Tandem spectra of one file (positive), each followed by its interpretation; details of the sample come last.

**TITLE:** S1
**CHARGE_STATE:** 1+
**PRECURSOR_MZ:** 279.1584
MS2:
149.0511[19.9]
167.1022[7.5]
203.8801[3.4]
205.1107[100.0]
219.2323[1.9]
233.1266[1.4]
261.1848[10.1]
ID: The ion is C16H23O4+. This scan alone may not settle the call. Some main peaks are unassigned, so the spectrum may be mixed. It comes off at 1553 s.

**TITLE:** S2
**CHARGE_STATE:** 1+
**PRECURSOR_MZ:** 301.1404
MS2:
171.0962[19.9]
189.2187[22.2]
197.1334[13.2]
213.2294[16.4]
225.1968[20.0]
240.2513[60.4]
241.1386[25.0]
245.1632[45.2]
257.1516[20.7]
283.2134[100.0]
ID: The ion is C16H22NaO4+. Another ion of the same compound would help confirm this. It comes off at 1597 s.

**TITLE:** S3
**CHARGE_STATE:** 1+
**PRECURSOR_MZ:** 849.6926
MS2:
541.5139[2.3]
547.6078[5.4]
567.5652[19.9]
569.5645[71.6]
573.6098[8.3]
595.6015[100.0] "C39H79O3+"
596.5186[3.8]
597.5798[8.7] "C38H77O4+"
621.6142[3.1]
623.6270[11.5]
ID: Ion formula probably C53H94NaO6+. It comes off at 1612 s.

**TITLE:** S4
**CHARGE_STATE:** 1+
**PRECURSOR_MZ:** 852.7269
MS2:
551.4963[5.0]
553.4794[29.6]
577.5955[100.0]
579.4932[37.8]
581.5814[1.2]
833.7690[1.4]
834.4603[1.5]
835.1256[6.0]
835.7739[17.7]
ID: The ion is C51H98NO8+. This scan alone may not settle the call. It comes off at 1549 s.

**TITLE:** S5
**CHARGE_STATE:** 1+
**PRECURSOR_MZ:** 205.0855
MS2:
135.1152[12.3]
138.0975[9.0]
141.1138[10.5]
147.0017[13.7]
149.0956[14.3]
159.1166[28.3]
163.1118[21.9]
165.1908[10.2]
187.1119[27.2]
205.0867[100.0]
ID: Ion formula probably C12H13O3+. This scan alone may not settle the call. It comes off at 1582 s.

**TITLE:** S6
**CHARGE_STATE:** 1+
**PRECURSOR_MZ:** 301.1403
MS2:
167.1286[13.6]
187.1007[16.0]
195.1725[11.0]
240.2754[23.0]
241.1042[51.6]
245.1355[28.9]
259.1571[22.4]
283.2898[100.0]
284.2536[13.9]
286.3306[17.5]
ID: Ion formula probably C16H22NaO4+. This scan alone may not settle the call. It comes off at 1553 s.

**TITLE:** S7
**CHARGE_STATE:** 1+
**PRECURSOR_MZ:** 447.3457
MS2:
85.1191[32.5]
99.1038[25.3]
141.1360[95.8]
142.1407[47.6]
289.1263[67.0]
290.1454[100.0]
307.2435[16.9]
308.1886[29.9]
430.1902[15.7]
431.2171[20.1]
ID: Ion formula probably C28H47O4+. This scan alone may not settle the call. Some main peaks are unassigned, so the spectrum may be mixed. It comes off at 1580 s.

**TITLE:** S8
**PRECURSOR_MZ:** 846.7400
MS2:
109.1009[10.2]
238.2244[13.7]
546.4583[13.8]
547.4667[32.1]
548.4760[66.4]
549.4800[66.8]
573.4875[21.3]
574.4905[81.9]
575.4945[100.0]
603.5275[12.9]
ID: Low-mass fragments fit 109.1009 C8H13+. No confident formula. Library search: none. It comes off at 1611 s.

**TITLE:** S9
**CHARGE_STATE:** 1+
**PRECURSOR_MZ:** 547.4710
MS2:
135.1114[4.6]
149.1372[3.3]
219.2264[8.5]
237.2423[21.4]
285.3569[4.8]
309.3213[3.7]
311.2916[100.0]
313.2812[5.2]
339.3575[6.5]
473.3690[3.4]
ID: The ion is C35H63O4+. This scan alone may not settle the call. It comes off at 1613 s.

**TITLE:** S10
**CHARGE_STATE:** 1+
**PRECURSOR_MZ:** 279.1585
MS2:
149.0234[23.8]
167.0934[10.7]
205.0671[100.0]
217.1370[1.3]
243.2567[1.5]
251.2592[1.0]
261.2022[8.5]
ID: C16H23O4+; most likely C16H22O4 as [M+H]+. No structure assigned. Some main peaks are unassigned, so the spectrum may be mixed. It comes off at 1587 s.

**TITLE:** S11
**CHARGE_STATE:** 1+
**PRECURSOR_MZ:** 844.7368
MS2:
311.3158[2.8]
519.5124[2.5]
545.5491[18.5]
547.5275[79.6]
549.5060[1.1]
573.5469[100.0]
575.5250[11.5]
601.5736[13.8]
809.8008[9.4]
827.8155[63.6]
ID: Ion formula probably C53H98NO6+. This scan alone may not settle the call. It comes off at 1608 s.

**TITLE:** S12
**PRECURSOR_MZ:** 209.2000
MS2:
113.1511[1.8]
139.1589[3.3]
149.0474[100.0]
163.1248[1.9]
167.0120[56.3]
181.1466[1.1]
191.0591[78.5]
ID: Reads as siloxane background ion. This scan alone may not settle the call. Confidence 0.92. It comes off at 1554 s.

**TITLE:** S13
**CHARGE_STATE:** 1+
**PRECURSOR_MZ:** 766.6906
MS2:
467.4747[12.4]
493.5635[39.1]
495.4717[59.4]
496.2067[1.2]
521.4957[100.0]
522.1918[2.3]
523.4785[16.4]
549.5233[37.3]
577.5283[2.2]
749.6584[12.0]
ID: Ion formula probably C47H92NO6+. This scan alone may not settle the call. It comes off at 1600 s.

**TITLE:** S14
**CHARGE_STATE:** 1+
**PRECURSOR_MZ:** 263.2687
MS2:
95.0855[1.5]
104.9922[6.9]
109.1013[2.1]
132.1385[100.0] "C7H18NO+"
137.0962[1.4]
146.1540[2.0]
203.1072[1.5]
245.1161[1.5]
245.1527[2.4]
245.2265[3.0]
ID: Ion formula probably C14H35N2O2+. Confidence 0.74. It comes off at 1574 s.

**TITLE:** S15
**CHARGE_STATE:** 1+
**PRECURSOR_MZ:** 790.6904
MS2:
467.4980[7.9]
493.4896[13.5]
495.5411[27.5]
517.5364[9.0]
519.5722[47.1]
521.5292[100.0] "C35H69O2+"
545.5496[17.1]
547.5613[30.8]
549.5538[30.2]
773.8083[19.3]
ID: Ion formula probably C49H92NO6+. Confidence 0.76. It comes off at 1590 s.

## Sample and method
Source: Homo sapiens
Acquired on: LTQ Orbitrap Velos
Time: 0 h
Treatment: mock infection (no virus)
Material: hepatocarcinoma cell line cells
Extract: chloroform/methanol lipid phase (MPLEx)
Method: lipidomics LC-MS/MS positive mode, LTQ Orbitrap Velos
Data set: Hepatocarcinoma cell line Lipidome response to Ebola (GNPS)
Keywords: omics, lipidomics, Ebola
